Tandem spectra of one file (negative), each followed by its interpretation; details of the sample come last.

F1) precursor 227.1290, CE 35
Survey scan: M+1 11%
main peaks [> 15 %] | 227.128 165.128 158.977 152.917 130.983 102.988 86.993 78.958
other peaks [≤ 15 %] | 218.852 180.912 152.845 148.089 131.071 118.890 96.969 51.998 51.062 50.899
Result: Ion formula probably C12H19O4-. Much of the strong signal is not assigned to this ion. Elutes at 454 s.

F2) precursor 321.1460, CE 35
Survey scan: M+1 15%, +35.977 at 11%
main peaks [> 15 %] | 259.144 [C15H19N2O2-] 136.076 [C8H10NO-]
other peaks [≤ 15 %] | 271.774 260.078 182.964 174.955 156.982 147.153 146.960 138.890 138.092 [C8H12NO-] 138.055 [C7H8NO2-] 137.060 [C8H9O2-] 124.076 [C7H10NO-] 124.040 122.060 [C7H8NO-] 116.928 116.017 111.020 [C4H3N2O2-] 106.862 102.948 54.016
Result: Ion C16H21N2O5-, likely [M-H]- of C16H22N2O5; structure open. Elutes at 477 s.

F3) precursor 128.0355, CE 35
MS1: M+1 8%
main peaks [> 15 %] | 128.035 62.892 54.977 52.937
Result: Ion formula probably C5H6NO3-. Elutes at 424 s.

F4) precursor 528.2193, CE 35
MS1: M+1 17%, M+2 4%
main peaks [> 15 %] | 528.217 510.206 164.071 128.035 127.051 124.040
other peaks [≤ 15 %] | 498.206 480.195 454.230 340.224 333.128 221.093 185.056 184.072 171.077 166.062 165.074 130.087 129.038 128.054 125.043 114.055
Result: Ion C26H31N4O8-, likely [M-H]- of C26H32N4O8; structure open. The selected precursor is its M+1 isotope peak. Elutes at 457 s.

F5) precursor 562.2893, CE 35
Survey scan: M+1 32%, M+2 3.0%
main peaks [> 15 %] | 562.286 [C27H40N5O8- (precursor)] 374.171 [C19H24N3O5-] 214.086 [C13H12NO2-] 116.071 [C5H10NO2-]
other peaks [≤ 15 %] | 544.276 [C27H38N5O7-] 526.227 518.259 [C25H36N5O7-] 275.103 [C14H15N2O4-] 263.139 [C14H19N2O3-] 260.774 257.092 [C14H13N2O3-] 227.104 202.123 [C13H16NO-] 187.108 [C8H15N2O3-] 186.124 [C8H16N3O2-] 171.076 [C7H11N2O3-] 170.096 [C12H12N-] 169.098 [C8H13N2O2-] 148.811 129.102 [C6H13N2O-] 128.035 [C5H6NO3-] 127.050 [C5H7N2O2-]
Result: Ion formula probably C27H40N5O8-. Elutes at 477 s.
Candidates for C27H41N5O8 [M-H]-, with the chance of each: CC(C)CC(NC(=O)CN)C(=O)NC(Cc1ccccc1)C(=O)NC(CCC(=O)O)C(=O)NC(C(=O)O)C(C)C, p=21%; CC(C)CC(NC(=O)C(Cc1ccccc1)NC(=O)C(CCC(=O)O)NC(=O)C(N)C(C)C)C(=O)NCC(=O)O, p=6%; CC(C)CC(NC(=O)CN)C(=O)NC(CCC(=O)O)C(=O)NC(Cc1ccccc1)C(=O)NC(C(=O)O)C(C)C (in silico), p=5%; CCC(C)C(NC(=O)C(Cc1ccccc1)NC(=O)C(CC(C)C)NC(=O)CN)C(=O)NC(CC(=O)O)C(=O)O, p=4%; not listed, p=64%

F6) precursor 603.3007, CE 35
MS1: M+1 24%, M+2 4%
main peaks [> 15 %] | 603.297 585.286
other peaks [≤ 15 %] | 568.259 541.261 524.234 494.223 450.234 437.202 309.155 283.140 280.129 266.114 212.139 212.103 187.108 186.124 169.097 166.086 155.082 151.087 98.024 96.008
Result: Losses from the precursor: H2O to 585.286, H2O + NH3 to 568.259. Tentative formulas, best first: C34H40FN4O5- (score 0.51, explains 100%). If right, neutral C34H41FN4O5, [M-H]-. If C34H40FN4O5-: assigned ions: 585.286 C34H38FN4O4-, 568.259 C34H35FN3O4-, 450.234 C30H29FN3-, 437.202 C29H26FN2O-, 212.139 C10H18N3O2-, 212.103 C9H14N3O3-, 187.108 C8H15N2O3-, 186.124 C8H16N3O2-, 166.086 C9H12NO2-, 155.082 C7H11N2O2-, 151.087 C8H11N2O-, 98.024 C4H4NO2-, 96.008 C4H2NO2-. Elutes at 449 s.

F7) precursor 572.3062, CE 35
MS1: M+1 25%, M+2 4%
main peaks [> 15 %] | 572.302 [C24H42N7O9- (precursor)] 542.292 [C23H40N7O8-]
other peaks [≤ 15 %] | 555.278 554.292 [C24H40N7O8-] 525.267 [C23H37N6O8-] 508.239 [C23H34N5O8-] 300.167 [C12H22N5O4-] 283.140 [C12H19N4O4-] 282.156 [C12H20N5O3-] 270.145 [C12H20N3O4-] 266.113 [C12H16N3O4-] 258.144 [C11H20N3O4-] 248.103 [C12H14N3O3-] 201.123 [C9H17N2O3-] 186.124 [C8H16N3O2-] 181.097 [C9H13N2O2-] 169.097 [C8H13N2O2-] 155.081 [C7H11N2O2-] 130.086 [C6H12NO2-] 113.035 [C4H5N2O2-] 96.008 [C4H2NO2-] 88.040 [C3H6NO2-]
Result: Ion formula probably C24H42N7O9-. Elutes at 461 s.
Candidates for C24H43N7O9 [M-H]-, with the chance of each: CC(C)CC(NC(=O)C(C)NC(=O)CN)C(=O)NC(C)C(=O)NCC(=O)NC(CO)C(=O)NC(C(=O)O)C(C)C, p=10%; CCC(C)C(NC(=O)C(CCC(N)=O)NC(=O)C(CO)NC(=O)C(NC(=O)CNC(=O)CN)C(C)CC)C(=O)O (in silico), p=4%; CC(C)CC(NC(=O)C(CCC(N)=O)NC(=O)C(N)CO)C(=O)NC(C(=O)NC(C)C(=O)NCC(=O)O)C(C)C, p=3%; not listed, p=83%

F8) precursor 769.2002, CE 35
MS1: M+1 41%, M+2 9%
main peaks [> 15 %] | 545.128 [C26H25O13-] 425.086 [C22H17O9-] 335.055 [C19H11O6-]
other peaks [≤ 15 %] | 455.098 365.065 [C20H13O7-] 307.059 306.052 305.045 148.827 148.819 148.809
Result: Tentatively COc1cc(C=CC(=O)OC2C(c3c(O)c(C4OC(CO)C(O)C(O)C4O)c(O)c4c(=O)cc(-c5ccc(O)cc5)oc34)OCC(O)C2O)cc(OC)c1O or a related isomer (C37H38O18, [M-H]-). Likely class: Flavonoids. Elutes at 467 s.
Candidates for C37H38O18 [M-H]-, with the chance of each: COc1cc(C=CC(=O)OC2C(c3c(O)c(C4OC(CO)C(O)C(O)C4O)c(O)c4c(=O)cc(-c5ccc(O)cc5)oc34)OCC(O)C2O)cc(OC)c1O, p=6%; COc1cc(C=CC(=O)OC2C(c3c(O)c(C4OCC(O)C(O)C4O)c(O)c4c(=O)cc(-c5ccc(O)cc5)oc34)OC(CO)C(O)C2O)cc(OC)c1O, p=5%; not listed, p=89%

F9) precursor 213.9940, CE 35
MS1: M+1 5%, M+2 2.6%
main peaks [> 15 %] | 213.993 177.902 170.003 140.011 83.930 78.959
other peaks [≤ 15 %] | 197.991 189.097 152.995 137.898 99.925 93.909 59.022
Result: Likely inorganic or metal-containing ion. Elutes at 450 s.

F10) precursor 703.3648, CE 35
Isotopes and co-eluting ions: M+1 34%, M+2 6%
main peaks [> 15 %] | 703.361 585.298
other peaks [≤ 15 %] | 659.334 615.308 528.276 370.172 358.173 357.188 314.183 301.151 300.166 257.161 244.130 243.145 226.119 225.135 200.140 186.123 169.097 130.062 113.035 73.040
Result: No annotation. Elutes at 436 s.

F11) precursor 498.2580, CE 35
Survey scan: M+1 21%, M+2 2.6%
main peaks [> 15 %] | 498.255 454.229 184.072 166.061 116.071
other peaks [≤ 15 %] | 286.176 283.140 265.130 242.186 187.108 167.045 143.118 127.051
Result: Unknown. Elutes at 464 s.

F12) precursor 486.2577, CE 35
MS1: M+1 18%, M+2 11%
main peaks [> 15 %] | 486.253 [C21H36N5O8- (precursor)] 468.243 [C21H34N5O7-] 456.281 451.218 [C21H31N4O7-] 186.124 [C8H16N3O2-] 130.943 130.087 [C6H12NO2-] 128.034 [C5H6NO3-] 127.050 [C5H7N2O2-] 113.035 [C4H5N2O2-] 100.933 96.008 [C4H2NO2-]
other peaks [≤ 15 %] | 384.906 355.269 [C18H35N4O3-] 320.124 [C17H20O6-•] 256.201 [C13H26N3O2-] 242.186 [C12H24N3O2-] 223.108 [C11H15N2O3-] 197.128 [C10H17N2O2-] 148.808 131.045 [C4H7N2O3-] 98.024 [C4H4NO2-]
Result: Ion formula probably C21H36N5O8-. Elutes at 484 s.
Candidates for C21H37N5O8 [M-H]-, with the chance of each: Asp-Leu-Leu-Gln, CC(C)CC(NC(=O)C(N)CC(=O)O)C(=O)NC(CC(C)C)C(=O)NC(CCC(N)=O)C(=O)O, p=14%; CCC(C)C(NC(=O)C(N)CC(=O)O)C(=O)NC(C(=O)NCC(=O)NC(C)C(=O)O)C(C)CC, p=4%; not listed, p=82%

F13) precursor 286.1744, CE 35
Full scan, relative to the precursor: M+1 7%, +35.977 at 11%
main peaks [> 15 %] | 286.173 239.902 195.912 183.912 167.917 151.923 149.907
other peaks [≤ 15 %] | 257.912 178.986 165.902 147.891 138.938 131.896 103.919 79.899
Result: Ion formula C15H25O5-; adduct and structure open. The selected precursor is its M+1 isotope peak. Elutes at 442 s.

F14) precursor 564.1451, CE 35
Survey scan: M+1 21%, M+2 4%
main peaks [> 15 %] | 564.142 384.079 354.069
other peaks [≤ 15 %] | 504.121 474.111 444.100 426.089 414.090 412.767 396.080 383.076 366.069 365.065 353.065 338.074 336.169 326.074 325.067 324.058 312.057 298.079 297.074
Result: Ion formula C26H27O14-; adduct and structure open. The selected precursor is its M+1 isotope peak. Elutes at 457 s.

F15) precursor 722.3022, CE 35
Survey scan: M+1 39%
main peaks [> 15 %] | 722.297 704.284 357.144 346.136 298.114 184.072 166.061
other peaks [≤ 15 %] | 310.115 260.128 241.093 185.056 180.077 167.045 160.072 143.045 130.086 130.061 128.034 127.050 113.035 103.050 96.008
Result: Not annotated. Elutes at 473 s.

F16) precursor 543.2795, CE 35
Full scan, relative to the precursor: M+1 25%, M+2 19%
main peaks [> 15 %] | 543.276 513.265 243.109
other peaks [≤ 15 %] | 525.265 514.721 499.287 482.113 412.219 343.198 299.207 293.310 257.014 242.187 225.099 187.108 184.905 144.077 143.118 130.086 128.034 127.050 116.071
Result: Losses from the precursor: H2O to 525.265, CH2O to 513.265, CO2 to 499.287. Elutes at 465 s.

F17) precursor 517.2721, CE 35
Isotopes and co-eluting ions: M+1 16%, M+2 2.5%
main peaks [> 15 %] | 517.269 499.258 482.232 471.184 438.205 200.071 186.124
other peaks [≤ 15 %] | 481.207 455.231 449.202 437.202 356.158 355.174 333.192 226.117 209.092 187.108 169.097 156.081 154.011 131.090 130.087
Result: Ion formula C22H38N5O9-; adduct and structure open. The selected precursor is its M+1 isotope peak. Elutes at 475 s.

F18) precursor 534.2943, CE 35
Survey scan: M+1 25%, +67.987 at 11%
main peaks [> 15 %] | 534.291 [C26H40N5O7- (precursor)] 504.281 [C25H38N5O6-] 276.171 [C15H22N3O2-] 200.140 [C9H18N3O2-]
other peaks [≤ 15 %] | 516.281 [C26H38N5O6-] 460.292 354.069 348.191 [C18H26N3O4-] 313.223 [C15H29N4O3-] 259.144 [C15H19N2O2-] 244.129 [C10H18N3O4-] 212.139 [C10H18N3O2-] 184.108 [C8H14N3O2-] 183.113 173.092 [C7H13N2O3-] 167.082 [C8H11N2O2-] 141.102 [C7H13N2O-] 129.103 [C6H13N2O-] 128.035 [C5H6NO3-] 127.050 [C5H7N2O2-] 116.071 [C5H10NO2-] 101.071 [C4H9N2O-]
Result: Ion formula probably C26H40N5O7-. Elutes at 472 s.
Candidates for C26H41N5O7 [M-H]-, with the chance of each: CC(C)CC(NC(=O)C(N)Cc1ccccc1)C(=O)NC(C)C(=O)NC(CO)C(=O)NC(C(=O)O)C(C)C (in silico), p=5%; CCC(C)C(NC(=O)C(N)Cc1ccccc1)C(=O)NC(C(=O)NC(CO)C(=O)NC(C)C(=O)O)C(C)C, p=5%; not listed, p=90%

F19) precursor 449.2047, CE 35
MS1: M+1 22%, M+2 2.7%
main peaks [> 15 %] | 449.202 [C21H29N4O7- (precursor)] 431.192 [C21H27N4O6-] 257.092 [C14H13N2O3-] 214.086 [C13H12NO2-] 128.035 [C5H6NO3-] 127.051 [C5H7N2O2-] 116.071 [C5H10NO2-]
other peaks [≤ 15 %] | 374.171 332.124 312.170 [C18H22N3O2-] 275.103 [C14H15N2O4-] 263.139 [C14H19N2O3-] 228.102 [C14H14NO2-] 202.123 [C13H16NO-] 184.072 [C7H10N3O3-] 183.113 [C9H15N2O2-] 173.092 [C7H13N2O3-] 170.096 [C12H12N-] 125.071 [C6H9N2O-] 118.065 [C8H8N-] 109.040 [C5H5N2O-] 74.024 [C2H4NO2-]
Result: Ion formula probably C21H29N4O7-. Elutes at 428 s.

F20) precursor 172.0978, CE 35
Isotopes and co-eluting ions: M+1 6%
main peaks [> 15 %] | 130.087 [C6H12NO2-]
other peaks [≤ 15 %] | 144.044 128.995 102.115 83.951 83.930 77.962 69.911
Result: Ion C8H14NO3-, likely [M-H]- of C8H15NO3; structure open. Likely class: Carboxylic acids and derivatives. Elutes at 461 s.
Candidates for C8H15NO3 [M-H]-, with the chance of each: 6-Acetamidohexanoic acid, CC(=O)NCCCCCC(=O)O, p=31%; N-acetyl-l-leucine, CC(=O)NC(CC(C)C)C(=O)O, p=8%; N-Acetyl-allo-isoleucine, CCC(C)C(NC(C)=O)C(=O)O, p=7%; not listed, p=54%

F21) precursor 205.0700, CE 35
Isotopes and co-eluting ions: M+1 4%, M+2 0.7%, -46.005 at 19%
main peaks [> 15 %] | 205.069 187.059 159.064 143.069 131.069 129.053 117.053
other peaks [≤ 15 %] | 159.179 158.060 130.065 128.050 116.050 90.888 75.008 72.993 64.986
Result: Ion formula C11H10NO3-; adduct and structure open. The selected precursor is its M+1 isotope peak. Elutes at 469 s.

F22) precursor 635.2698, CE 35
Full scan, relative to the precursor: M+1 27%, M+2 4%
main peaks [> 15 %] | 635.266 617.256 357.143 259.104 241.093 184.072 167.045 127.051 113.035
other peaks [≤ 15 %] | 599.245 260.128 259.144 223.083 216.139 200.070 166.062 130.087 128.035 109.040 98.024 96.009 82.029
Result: Losses from the precursor: H2O to 617.256, 2 H2O to 599.245. Tentative formulas, best first: C31H38F3N4O7- (score 0.75, explains 100%). If right, neutral C31H39F3N4O7, [M-H]-. If C31H38F3N4O7-: assigned ions: 617.256 C31H36F3N4O6-, 599.245 C31H34F3N4O5-, 223.083 C9H11N4O3-, 200.070 C12H10NO2-, 184.072 C7H10N3O3-, 167.045 C7H7N2O3-, 130.087 C6H12NO2-, 128.035 C5H6NO3-, 127.051 C5H7N2O2-, 113.035 C4H5N2O2-, 109.040 C5H5N2O-, 98.024 C4H4NO2-, 96.009 C4H2NO2-, 82.029 C4H4NO-. Elutes at 474 s.

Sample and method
Organism or sample type: Homo sapiens
Mass spectrometer: Thermo Fusion Tribrid Orbitrap
Run details: clinical group: ulcerative colitis; material: colon biopsy; treatment: before FMT-AID; sample source: Biopsy; chromatography: Reversed phase; ACQUITY UPLC CSH C18 (100 x 1 mm, 1.7 um); factor: Pre-FMT
Dataset: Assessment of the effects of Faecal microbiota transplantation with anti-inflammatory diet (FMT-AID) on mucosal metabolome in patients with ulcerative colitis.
